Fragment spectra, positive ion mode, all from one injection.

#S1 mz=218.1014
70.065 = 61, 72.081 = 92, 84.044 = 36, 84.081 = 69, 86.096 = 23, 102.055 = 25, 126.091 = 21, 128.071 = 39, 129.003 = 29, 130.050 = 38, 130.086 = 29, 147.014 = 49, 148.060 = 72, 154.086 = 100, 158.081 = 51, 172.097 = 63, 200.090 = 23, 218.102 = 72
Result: Neutral losses: CH2O2 to 172.097, C2H4O2 to 158.081, CH2O2 + H2O to 154.086. Peaks explained: 154.086 C8H12NO2+, 148.060 C5H10NO4+, 84.081 C5H10N+, 72.081 C4H10N+. Tentatively 2-(butanoylamino)pentanedioic acid, CCCC(=O)NC(CCC(=O)O)C(=O)O or a related isomer (C9H15NO5, [M+H]+). Class: Carboxylic acids and derivatives. tR 19 s.
Candidates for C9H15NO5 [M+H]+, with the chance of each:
  2-(butanoylamino)pentanedioic acid, CCCC(=O)NC(CCC(=O)O)C(=O)O (0.20)
  none of these (0.80)

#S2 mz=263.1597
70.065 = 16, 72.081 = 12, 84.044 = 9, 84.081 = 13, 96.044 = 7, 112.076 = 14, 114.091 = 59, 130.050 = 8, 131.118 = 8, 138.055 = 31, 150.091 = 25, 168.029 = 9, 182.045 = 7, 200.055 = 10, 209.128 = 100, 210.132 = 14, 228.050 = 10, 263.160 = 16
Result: Neutral losses: 3 H2O to 209.128. Main product ions: 209.128 C11H17N2O2+, 114.091 C6H12NO+. C11H23N2O5+; most likely C11H22N2O5 as [M+H]+. No structure assigned. tR 20 s.
Candidates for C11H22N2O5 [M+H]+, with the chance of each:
  CC(=O)NCCCCNCC(=O)C(O)C(O)CO (in silico) (0.10)
  none of these (0.90)

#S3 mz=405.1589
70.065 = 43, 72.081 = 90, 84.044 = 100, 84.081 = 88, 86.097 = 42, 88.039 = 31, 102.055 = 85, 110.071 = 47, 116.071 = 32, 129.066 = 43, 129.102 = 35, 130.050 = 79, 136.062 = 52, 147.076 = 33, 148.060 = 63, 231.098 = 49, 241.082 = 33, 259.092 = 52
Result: By mass alone: 130.050 C5H8NO3+, 102.055 C4H8NO2+, 84.081 C5H10N+, 84.044 C4H6NO+, 72.081 C4H10N+. No confident formula. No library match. tR 22 s.

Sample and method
Sample origin: Mus musculus
Instrument: Q Exactive
Preparation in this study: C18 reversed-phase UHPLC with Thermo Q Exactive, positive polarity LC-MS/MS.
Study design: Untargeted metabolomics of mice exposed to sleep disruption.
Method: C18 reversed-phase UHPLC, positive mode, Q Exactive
Strain: C57BL/6N
Treatment: sleep disruption (group not specified)
Project: ONR MouseStudy
